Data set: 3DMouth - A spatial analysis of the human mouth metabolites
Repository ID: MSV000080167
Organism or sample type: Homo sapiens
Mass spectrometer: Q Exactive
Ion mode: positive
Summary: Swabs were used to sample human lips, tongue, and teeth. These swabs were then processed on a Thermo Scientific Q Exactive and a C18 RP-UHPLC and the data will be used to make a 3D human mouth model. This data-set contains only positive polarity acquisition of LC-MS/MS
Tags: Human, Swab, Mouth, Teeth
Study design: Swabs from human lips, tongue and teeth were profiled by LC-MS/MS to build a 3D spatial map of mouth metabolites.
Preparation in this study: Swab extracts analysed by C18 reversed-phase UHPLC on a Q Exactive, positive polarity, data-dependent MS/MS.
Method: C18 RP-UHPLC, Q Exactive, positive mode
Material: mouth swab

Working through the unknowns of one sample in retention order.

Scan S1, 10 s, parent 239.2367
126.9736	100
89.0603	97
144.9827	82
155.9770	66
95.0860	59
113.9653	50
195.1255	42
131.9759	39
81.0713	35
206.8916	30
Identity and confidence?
Best ion formula, uncertain: C16H31O+. Much of the strong signal is not assigned to this ion.

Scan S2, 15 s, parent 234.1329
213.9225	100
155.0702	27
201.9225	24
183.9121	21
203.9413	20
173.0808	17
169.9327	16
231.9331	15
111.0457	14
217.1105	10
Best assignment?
Best ion formula, uncertain: C10H20NO5+. Much of the strong signal is not assigned to this ion.

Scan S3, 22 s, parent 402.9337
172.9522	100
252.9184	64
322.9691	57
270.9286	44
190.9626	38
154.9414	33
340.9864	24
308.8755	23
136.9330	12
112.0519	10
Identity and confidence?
Precursor loses HPO3 to 322.9691.
